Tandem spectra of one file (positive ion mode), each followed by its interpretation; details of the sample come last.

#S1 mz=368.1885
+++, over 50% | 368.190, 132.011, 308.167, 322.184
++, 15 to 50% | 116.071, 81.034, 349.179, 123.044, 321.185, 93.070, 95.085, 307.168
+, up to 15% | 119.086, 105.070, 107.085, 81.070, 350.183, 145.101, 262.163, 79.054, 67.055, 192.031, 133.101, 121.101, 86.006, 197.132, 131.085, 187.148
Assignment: Likely formula C19H29NO4S ([M+H]+, ion C19H30NO4S+). RT 4.6 min.
Annotated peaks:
- 368.190 = C19H30NO4S+ precursor
- 322.184 = C18H28NO2S+ (loss of CH2O2)
- 308.167 = C17H26NO2S+ (loss of C2H4O2)
- 262.163 = C16H24NS+ (loss of C3H6O4)
- 197.132 = C15H17+ (loss of C4H13NO4S)
- 192.031 = C6H10NO4S+ (loss of C13H20)
- 187.148 = C14H19+ (loss of C5H11NO4S)
- 145.101 = C11H13+
- 133.101 = C10H13+
- 132.011 = C4H6NO2S+
- 131.085 = C10H11+
- 123.044 = C7H7O2+
- 121.101 = C9H13+
- 119.086 = C9H11+
- 116.071 = C5H10NO2+
- 107.085 = C8H11+
- 105.070 = C8H9+
- 95.085 = C7H11+
- 93.070 = C7H9+
- 86.006 = C3H4NS+
- 81.070 = C6H9+
- 81.034 = C5H5O+
- 79.054 = C6H7+
- 67.055 = C5H7+

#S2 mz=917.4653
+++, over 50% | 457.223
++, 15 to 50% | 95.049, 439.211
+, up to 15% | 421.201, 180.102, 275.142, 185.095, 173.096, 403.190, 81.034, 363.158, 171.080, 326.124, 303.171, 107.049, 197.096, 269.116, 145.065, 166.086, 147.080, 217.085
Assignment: Tentative composition C52H69O14+. RT 4.6 min.
Annotated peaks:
- 457.223 = C26H33O7+
- 439.211 = C26H31O6+
- 421.201 = C26H29O5+
- 403.190 = C26H27O4+
- 363.158 = C23H23O4+
- 275.142 = C20H19O+
- 269.116 = C17H17O3+
- 217.085 = C13H13O3+
- 197.096 = C14H13O+
- 185.095 = C13H13O+
- 173.096 = C12H13O+
- 171.080 = C12H11O+
- 147.080 = C10H11O+
- 145.065 = C10H9O+
- 107.049 = C7H7O+
- 95.049 = C6H7O+
- 81.034 = C5H5O+

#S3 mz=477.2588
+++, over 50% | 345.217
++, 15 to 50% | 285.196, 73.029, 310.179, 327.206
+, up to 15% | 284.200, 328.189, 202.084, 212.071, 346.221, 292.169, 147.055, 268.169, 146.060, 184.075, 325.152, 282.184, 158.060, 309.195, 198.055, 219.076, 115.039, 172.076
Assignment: Likely formula C25H36N2O7 ([M+H]+, ion C25H37N2O7+). RT 4.2 min.
Annotated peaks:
- 345.217 = C20H29N2O3+ (loss of C5H8O4)
- 328.189 = C20H26NO3+ (loss of C5H11NO4)
- 327.206 = C20H27N2O2+ (loss of C5H10O5)
- 310.179 = C20H24NO2+ (loss of C5H13NO5)
- 309.195 = C20H25N2O+ (loss of C5H12O6)
- 285.196 = C18H25N2O+ (loss of C7H12O6)
- 284.200 = C19H26NO+ (loss of C6H11NO6)
- 282.184 = C19H24NO+ (loss of C6H13NO6)
- 268.169 = C18H22NO+
- 219.076 = C11H11N2O3+
- 212.071 = C13H10NO2+
- 198.055 = C12H8NO2+
- 184.075 = C12H10NO+
- 172.076 = C11H10NO+
- 158.060 = C10H8NO+
- 147.055 = C8H7N2O+
- 146.060 = C9H8NO+
- 115.039 = C5H7O3+
- 73.029 = C3H5O2+

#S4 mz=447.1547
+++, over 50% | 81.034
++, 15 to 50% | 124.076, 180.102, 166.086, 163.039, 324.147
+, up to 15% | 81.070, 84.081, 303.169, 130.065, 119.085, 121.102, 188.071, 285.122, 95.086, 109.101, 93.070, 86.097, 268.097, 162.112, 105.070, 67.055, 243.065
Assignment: Low-mass fragments fit 130.065 C9H8N+, 124.076 C7H10NO+, 121.102 C9H13+, 119.085 C9H11+, 109.101 C8H13+, 95.086 C7H11+, 93.070 C7H9+, 84.081 C5H10N+, 81.070 C6H9+, 81.034 C5H5O+. Formula candidates: C25H23N2O6+, score 0.28. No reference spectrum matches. RT 4.4 min.

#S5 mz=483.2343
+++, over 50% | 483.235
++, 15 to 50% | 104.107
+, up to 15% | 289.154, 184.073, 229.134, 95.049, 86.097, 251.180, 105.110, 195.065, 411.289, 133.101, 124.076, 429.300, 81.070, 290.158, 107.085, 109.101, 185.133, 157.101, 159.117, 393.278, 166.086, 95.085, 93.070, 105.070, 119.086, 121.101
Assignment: Low-mass fragments fit 133.101 C10H13+, 109.101 C8H13+, 107.085 C8H11+, 104.107 C5H14NO+, 95.049 C6H7O+, 86.097 C5H12N+, 81.070 C6H9+. No formula scored well. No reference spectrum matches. RT 4.6 min.

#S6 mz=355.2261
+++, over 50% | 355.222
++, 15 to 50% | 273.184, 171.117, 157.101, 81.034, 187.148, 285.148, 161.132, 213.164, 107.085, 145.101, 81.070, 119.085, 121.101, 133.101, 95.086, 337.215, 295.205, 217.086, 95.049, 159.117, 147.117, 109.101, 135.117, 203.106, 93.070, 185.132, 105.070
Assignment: Losses from the precursor: H2O to 337.215, C2H4O2 to 295.205. Low-mass fragments fit 171.117 C13H15+, 161.132 C12H17+, 159.117 C12H15+, 157.101 C12H13+, 147.117 C11H15+, 145.101 C11H13+, 135.117 C10H15+, 133.101 C10H13+, 121.101 C9H13+, 119.085 C9H11+, 109.101 C8H13+, 107.085 C8H11+, 105.070 C8H9+, 95.086 C7H11+, 95.049 C6H7O+, 93.070 C7H9+, 81.070 C6H9+, 81.034 C5H5O+. No formula scored well. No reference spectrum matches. RT 4.6 min.

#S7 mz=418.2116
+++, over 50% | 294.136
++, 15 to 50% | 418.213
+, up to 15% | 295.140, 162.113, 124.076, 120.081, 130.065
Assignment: Formula candidates: C25H28N3O3+, score 0.51. If right, neutral C25H27N3O3, [M+H]+. If C25H28N3O3+: peaks explained: 162.113 C7H16NO3+, 130.065 C9H8N+, 124.076 C7H10NO+, 120.081 C8H10N+. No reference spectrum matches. RT 4.3 min.

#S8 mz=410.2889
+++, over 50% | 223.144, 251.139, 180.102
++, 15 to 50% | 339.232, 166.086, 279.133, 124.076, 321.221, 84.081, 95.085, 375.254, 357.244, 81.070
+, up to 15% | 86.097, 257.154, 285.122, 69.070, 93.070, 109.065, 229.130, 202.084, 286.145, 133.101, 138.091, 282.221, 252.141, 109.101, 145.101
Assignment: Tentative composition C23H40NO5+. RT 4.3 min.
Annotated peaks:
- 375.254 = C23H35O4+ (loss of H2O + NH3)
- 357.244 = C23H33O3+ (loss of 2 H2O + NH3)
- 339.232 = C23H31O2+ (loss of H9NO3)
- 321.221 = C23H29O+ (loss of H11NO4)
- 282.221 = C20H28N+ (loss of C3H12O5)
- 180.102 = C10H14NO2+
- 166.086 = C9H12NO2+
- 145.101 = C11H13+
- 133.101 = C10H13+
- 109.101 = C8H13+
- 109.065 = C7H9O+
- 95.085 = C7H11+
- 93.070 = C7H9+
- 81.070 = C6H9+
- 69.070 = C5H9+

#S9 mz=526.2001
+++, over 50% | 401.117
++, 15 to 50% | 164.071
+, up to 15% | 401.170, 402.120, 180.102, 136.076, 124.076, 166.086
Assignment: Low-mass fragments fit 136.076 C8H10NO+, 124.076 C7H10NO+. No formula scored well. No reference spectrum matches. RT 4.2 min.

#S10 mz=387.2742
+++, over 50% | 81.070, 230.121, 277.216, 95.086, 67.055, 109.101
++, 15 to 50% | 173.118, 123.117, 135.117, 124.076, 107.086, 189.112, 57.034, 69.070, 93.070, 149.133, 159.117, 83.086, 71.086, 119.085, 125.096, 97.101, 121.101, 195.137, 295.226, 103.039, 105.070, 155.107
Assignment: Low-mass fragments fit 173.118 C9H17O3+, 159.117 C12H15+, 155.107 C9H15O2+, 149.133 C11H17+, 135.117 C10H15+, 125.096 C8H13O+, 124.076 C7H10NO+, 123.117 C9H15+, 121.101 C9H13+, 119.085 C9H11+, 109.101 C8H13+, 107.086 C8H11+, 105.070 C8H9+, 103.039 C4H7O3+, 97.101 C7H13+, 95.086 C7H11+, 93.070 C7H9+, 83.086 C6H11+, 81.070 C6H9+, 71.086 C5H11+, 69.070 C5H9+, 67.055 C5H7+, 57.034 C3H5O+. No formula scored well. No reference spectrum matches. RT 4.4 min.

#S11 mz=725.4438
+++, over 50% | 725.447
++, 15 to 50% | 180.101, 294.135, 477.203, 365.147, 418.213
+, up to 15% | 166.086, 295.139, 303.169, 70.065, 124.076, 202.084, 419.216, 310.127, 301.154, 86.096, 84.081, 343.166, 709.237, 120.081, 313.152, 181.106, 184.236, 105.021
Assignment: Low-mass fragments fit 124.076 C7H10NO+, 120.081 C8H10N+, 86.096 C5H12N+, 84.081 C5H10N+, 70.065 C4H8N+. No formula scored well. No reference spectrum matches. RT 4.4 min.

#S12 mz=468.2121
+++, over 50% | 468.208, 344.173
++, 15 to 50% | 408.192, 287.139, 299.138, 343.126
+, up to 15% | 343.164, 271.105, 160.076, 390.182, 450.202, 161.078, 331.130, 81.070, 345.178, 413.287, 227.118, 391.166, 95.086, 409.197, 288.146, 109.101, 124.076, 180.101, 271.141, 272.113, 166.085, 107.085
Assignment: Losses from the precursor: C2H4O2 to 408.192. Low-mass fragments fit 124.076 C7H10NO+, 109.101 C8H13+, 95.086 C7H11+, 81.070 C6H9+. No formula scored well. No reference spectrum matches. RT 4.5 min.

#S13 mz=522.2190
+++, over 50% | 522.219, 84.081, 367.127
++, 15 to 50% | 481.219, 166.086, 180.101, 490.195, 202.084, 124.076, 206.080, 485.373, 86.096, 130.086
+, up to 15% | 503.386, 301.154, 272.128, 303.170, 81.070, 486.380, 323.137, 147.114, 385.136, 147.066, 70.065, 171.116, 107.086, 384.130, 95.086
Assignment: Losses from the precursor: CH4O to 490.195. Low-mass fragments fit 171.116 C13H15+, 124.076 C7H10NO+, 107.086 C8H11+, 95.086 C7H11+, 86.096 C5H12N+, 84.081 C5H10N+, 81.070 C6H9+, 70.065 C4H8N+. No formula scored well. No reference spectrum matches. RT 4.3 min.

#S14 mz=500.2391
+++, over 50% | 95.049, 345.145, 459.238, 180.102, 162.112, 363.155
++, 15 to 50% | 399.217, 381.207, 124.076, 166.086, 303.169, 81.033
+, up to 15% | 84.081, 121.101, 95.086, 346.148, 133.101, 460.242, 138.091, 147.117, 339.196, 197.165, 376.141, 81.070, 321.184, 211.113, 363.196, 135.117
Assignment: Low-mass fragments fit 162.112 C7H16NO3+, 147.117 C11H15+, 138.091 C8H12NO+, 135.117 C10H15+, 133.101 C10H13+, 124.076 C7H10NO+, 121.101 C9H13+, 95.086 C7H11+, 95.049 C6H7O+, 84.081 C5H10N+, 81.070 C6H9+, 81.033 C5H5O+. Formula candidates: C26H34N3O7+, score 0.12. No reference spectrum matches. RT 4.3 min.

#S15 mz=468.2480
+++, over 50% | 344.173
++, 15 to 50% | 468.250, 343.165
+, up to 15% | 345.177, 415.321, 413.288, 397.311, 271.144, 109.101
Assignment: Tentative composition C26H34N3O5+. May be an in-source fragment. RT 4.5 min.
Annotated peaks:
- 468.250 = C26H34N3O5+ precursor
- 344.173 = C19H24N2O4+•
- 343.165 = C19H23N2O4+ (loss of C7H11NO)
- 271.144 = C16H19N2O2+ (loss of C10H15NO3)
- 109.101 = C8H13+

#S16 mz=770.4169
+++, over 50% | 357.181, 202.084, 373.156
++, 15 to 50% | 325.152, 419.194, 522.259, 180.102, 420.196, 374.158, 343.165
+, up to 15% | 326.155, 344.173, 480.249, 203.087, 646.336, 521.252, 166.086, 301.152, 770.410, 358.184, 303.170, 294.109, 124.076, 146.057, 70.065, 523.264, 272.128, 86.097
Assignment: Low-mass fragments fit 124.076 C7H10NO+, 86.097 C5H12N+, 70.065 C4H8N+. No formula scored well. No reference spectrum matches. RT 4.2 min.

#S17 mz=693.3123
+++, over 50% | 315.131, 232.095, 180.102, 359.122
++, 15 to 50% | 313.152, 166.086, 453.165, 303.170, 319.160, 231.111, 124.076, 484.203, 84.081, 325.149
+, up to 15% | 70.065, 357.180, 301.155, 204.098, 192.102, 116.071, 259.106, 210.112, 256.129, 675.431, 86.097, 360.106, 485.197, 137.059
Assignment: Low-mass fragments fit 124.076 C7H10NO+, 116.071 C5H10NO2+, 86.097 C5H12N+, 84.081 C5H10N+, 70.065 C4H8N+. No formula scored well. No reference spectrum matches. RT 4.4 min.

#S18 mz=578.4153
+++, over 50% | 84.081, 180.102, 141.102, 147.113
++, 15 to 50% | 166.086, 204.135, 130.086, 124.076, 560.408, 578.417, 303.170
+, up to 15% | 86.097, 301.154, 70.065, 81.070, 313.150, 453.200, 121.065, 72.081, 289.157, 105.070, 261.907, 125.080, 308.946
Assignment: Tentative composition C32H56N3O6+. RT 4.5 min.
Structure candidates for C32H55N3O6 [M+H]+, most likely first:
- 0.10 CC(CCC(=O)NCC(=O)NC(CCCCN)C(=O)O)C1CCC2C3CCC4CC(O)CCC4(C)C3CC(O)C12C
- 0.90 something else
Annotated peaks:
- 578.417 = C32H56N3O6+ precursor
- 560.408 = C32H54N3O5+ (loss of H2O)
- 303.170 = C17H23N2O3+
- 301.154 = C17H21N2O3+
- 204.135 = C8H18N3O3+
- 180.102 = C10H14NO2+
- 166.086 = C9H12NO2+
- 147.113 = C6H15N2O2+
- 141.102 = C7H13N2O+
- 130.086 = C6H12NO2+
- 124.076 = C7H10NO+
- 121.065 = C8H9O+
- 105.070 = C8H9+
- 86.097 = C5H12N+
- 84.081 = C5H10N+
- 81.070 = C6H9+
- 72.081 = C4H10N+
- 70.065 = C4H8N+

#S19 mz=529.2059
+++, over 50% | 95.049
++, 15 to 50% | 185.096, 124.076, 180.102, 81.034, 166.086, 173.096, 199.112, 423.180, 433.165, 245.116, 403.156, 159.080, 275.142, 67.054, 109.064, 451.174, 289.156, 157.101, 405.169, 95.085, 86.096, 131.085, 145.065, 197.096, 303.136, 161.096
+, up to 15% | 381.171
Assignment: Low-mass fragments fit 157.101 C12H13+, 131.085 C10H11+, 124.076 C7H10NO+, 95.085 C7H11+, 95.049 C6H7O+, 86.096 C5H12N+, 81.034 C5H5O+, 67.054 C5H7+. No formula scored well. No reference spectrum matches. RT 4.3 min.

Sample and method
Species: Homo sapiens
Instrument: Q Exactive
Method: C18 RP UHPLC positive, Q Exactive
Treatment: stored dry (no buffer)
Material: stool
Project: Neurogerm Core buffer-stored samples.
Tags: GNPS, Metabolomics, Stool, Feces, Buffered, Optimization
